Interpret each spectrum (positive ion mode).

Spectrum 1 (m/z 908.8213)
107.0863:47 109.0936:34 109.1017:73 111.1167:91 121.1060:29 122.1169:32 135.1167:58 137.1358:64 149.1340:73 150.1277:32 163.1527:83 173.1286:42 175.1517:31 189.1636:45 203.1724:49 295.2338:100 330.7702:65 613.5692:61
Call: Tentative composition C63H106NO2+. This scan alone may not settle the call. Observed at 603 s. Energy setting: 20.

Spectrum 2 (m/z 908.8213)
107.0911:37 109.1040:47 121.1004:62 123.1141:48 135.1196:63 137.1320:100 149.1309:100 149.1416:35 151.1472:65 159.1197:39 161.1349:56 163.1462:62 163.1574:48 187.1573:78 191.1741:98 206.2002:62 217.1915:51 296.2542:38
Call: Tentative composition C63H106NO2+. This scan alone may not settle the call. Some main peaks are unassigned, so the spectrum may be mixed. Observed at 603 s. Energy setting: 20.

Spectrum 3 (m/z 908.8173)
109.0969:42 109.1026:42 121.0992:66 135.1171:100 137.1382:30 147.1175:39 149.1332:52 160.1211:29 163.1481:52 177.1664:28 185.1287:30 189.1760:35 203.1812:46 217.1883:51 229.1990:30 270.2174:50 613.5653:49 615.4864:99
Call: Tentative composition C63H106NO2+. Some main peaks are unassigned, so the spectrum may be mixed. Observed at 603 s. Energy setting: 20.

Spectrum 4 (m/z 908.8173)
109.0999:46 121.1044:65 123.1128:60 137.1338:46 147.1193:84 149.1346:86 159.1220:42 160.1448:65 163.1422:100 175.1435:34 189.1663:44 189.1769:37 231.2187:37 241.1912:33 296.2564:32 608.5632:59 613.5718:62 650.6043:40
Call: Tentative composition C63H106NO2+. This scan alone may not settle the call. Some main peaks are unassigned, so the spectrum may be mixed. Observed at 603 s. Energy setting: 20.

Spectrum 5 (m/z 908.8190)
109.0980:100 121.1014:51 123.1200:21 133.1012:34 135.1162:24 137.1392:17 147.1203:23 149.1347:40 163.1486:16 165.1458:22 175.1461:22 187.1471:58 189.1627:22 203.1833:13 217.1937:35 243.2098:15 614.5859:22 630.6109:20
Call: Tentative composition C63H106NO2+. Observed at 604 s. Energy setting: 20.

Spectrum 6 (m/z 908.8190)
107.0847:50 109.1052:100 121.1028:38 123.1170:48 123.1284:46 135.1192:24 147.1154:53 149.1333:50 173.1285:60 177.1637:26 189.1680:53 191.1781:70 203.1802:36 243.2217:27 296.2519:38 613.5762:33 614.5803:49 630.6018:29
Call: Tentative composition C63H106NO2+. This scan alone may not settle the call. Observed at 604 s. Energy setting: 20.

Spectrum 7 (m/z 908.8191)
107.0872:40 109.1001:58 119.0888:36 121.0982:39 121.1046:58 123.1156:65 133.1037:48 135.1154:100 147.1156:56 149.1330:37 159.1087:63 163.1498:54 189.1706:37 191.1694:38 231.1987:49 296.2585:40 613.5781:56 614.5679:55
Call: Tentative composition C63H106NO2+. This scan alone may not settle the call. Observed at 604 s. Energy setting: 20.

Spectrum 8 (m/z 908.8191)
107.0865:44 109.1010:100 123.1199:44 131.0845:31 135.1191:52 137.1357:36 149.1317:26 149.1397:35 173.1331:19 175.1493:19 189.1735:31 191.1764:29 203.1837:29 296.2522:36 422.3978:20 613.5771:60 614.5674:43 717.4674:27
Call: Tentative composition C63H106NO2+. Observed at 605 s. Energy setting: 20.

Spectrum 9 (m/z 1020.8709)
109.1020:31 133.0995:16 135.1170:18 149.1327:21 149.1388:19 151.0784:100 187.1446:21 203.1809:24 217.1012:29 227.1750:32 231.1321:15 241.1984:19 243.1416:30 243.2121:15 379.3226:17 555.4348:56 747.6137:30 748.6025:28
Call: By mass alone: 149.1388 C5H17N4O+, 149.1327 C11H17+, 135.1170 C10H15+, 109.1020 C8H13+. No confident formula. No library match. Observed at 605 s. Energy setting: 20.

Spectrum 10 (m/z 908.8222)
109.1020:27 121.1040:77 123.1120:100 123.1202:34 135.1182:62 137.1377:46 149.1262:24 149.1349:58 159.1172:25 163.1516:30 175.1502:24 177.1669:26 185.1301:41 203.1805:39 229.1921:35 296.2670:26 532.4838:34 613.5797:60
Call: Tentative composition C63H106NO2+. This scan alone may not settle the call. Some main peaks are unassigned, so the spectrum may be mixed. Observed at 606 s. Energy setting: 20.

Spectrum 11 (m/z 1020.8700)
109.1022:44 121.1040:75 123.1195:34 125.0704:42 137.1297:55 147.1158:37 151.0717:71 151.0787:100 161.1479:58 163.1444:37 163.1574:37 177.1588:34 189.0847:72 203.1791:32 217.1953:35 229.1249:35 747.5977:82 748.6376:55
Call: By mass alone: 109.1022 C8H13+. No confident formula. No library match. Observed at 606 s. Energy setting: 20.

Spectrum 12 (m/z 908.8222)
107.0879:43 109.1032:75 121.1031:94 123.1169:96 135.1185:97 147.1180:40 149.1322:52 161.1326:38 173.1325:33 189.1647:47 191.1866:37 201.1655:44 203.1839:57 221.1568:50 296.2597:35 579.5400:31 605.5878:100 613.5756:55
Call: Tentative composition C63H106NO2+. This scan alone may not settle the call. Observed at 606 s. Energy setting: 20.

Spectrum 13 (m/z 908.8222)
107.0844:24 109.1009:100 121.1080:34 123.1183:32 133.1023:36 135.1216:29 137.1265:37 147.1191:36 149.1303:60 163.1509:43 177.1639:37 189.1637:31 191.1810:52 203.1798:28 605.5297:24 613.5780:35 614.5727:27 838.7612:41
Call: Tentative composition C63H106NO2+. This scan alone may not settle the call. Observed at 606 s. Energy setting: 20.

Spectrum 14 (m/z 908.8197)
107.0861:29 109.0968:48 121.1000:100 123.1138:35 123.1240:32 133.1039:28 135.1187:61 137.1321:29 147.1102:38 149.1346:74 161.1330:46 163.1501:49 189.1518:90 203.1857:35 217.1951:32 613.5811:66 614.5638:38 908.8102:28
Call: Tentative composition C63H106NO2+. Some main peaks are unassigned, so the spectrum may be mixed. Observed at 607 s. Energy setting: 20.

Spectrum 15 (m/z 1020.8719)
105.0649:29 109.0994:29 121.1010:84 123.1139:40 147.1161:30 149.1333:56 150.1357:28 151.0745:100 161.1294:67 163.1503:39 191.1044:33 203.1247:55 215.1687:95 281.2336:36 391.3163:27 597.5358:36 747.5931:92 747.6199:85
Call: By mass alone: 149.1333 C11H17+, 147.1161 C11H15+, 121.1010 C9H13+, 105.0649 C3H9N2O2+. No confident formula. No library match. Observed at 607 s. Energy setting: 20.

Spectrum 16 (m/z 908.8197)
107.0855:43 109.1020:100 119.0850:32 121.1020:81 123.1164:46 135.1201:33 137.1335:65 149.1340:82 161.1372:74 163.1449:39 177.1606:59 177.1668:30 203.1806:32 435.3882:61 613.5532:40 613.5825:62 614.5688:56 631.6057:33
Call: Tentative composition C63H106NO2+. This scan alone may not settle the call. Observed at 607 s. Energy setting: 20.

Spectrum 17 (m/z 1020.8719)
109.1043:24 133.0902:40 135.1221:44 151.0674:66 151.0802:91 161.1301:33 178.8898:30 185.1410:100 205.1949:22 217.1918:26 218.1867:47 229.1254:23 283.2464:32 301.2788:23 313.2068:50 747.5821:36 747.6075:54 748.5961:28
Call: No confident formula. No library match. Observed at 607 s. Energy setting: 20.

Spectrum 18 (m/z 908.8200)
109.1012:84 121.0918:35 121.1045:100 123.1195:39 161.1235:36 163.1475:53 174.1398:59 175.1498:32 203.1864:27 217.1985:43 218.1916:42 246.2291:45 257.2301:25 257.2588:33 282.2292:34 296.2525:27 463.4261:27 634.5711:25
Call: Tentative composition C63H106NO2+. Observed at 608 s. Energy setting: 20.

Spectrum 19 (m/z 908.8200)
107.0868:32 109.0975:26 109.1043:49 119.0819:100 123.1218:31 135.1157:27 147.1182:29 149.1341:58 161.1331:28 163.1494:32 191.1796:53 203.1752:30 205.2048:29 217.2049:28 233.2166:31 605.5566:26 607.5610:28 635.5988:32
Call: Tentative composition C63H106NO2+. This scan alone may not settle the call. Some main peaks are unassigned, so the spectrum may be mixed. Observed at 608 s. Energy setting: 20.

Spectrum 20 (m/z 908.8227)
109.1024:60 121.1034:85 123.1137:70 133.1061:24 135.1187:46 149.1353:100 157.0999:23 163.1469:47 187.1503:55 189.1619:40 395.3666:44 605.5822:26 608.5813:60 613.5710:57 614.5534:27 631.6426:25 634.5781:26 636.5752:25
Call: Tentative composition C63H106NO2+. This scan alone may not settle the call. Some main peaks are unassigned, so the spectrum may be mixed. Observed at 608 s. Energy setting: 20.

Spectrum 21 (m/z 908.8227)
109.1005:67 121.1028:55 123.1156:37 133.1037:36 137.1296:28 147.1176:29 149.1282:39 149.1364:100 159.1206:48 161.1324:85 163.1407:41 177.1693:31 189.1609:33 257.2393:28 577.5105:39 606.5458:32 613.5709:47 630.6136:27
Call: Tentative composition C63H106NO2+. This scan alone may not settle the call. Some main peaks are unassigned, so the spectrum may be mixed. Observed at 609 s. Energy setting: 20.

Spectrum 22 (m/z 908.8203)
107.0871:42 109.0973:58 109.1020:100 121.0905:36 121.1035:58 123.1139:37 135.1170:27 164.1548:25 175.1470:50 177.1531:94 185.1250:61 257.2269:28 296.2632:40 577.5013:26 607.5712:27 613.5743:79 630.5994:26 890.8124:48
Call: Tentative composition C63H106NO2+. Observed at 609 s. Energy setting: 20.

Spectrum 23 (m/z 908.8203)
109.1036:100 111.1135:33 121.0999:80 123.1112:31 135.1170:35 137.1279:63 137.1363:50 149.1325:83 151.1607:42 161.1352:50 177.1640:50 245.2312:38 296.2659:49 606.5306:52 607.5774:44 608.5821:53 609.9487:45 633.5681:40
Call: Tentative composition C63H106NO2+. This scan alone may not settle the call. Some main peaks are unassigned, so the spectrum may be mixed. Observed at 609 s. Energy setting: 20.

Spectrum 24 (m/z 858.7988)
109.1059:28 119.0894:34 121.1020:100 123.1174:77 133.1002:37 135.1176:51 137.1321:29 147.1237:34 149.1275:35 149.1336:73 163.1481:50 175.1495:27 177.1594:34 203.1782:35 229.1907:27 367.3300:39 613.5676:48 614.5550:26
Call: By mass alone: 163.1481 C12H19+, 149.1275 C6H17N2O2+, 147.1237 C5H15N4O+, 137.1321 C10H17+, 135.1176 C10H15+, 123.1174 C9H15+, 121.1020 C9H13+. No confident formula. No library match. Observed at 615 s. Energy setting: 20.

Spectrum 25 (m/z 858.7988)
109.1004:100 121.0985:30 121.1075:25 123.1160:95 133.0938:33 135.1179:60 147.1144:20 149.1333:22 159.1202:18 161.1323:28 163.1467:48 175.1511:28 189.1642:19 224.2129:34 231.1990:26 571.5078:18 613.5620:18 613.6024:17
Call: By mass alone: 161.1323 C12H17+, 149.1333 C11H17+, 123.1160 C9H15+, 109.1004 C8H13+. No confident formula. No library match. Observed at 615 s. Energy setting: 20.

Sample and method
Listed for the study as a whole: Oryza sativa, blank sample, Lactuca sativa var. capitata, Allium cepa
Acquired on: Waters Xevo G2 Q-Tof
Sample metadata: cultivar: Superior corn; organism: Zea mays subsp. Mays; tissue: leaf, stem
Data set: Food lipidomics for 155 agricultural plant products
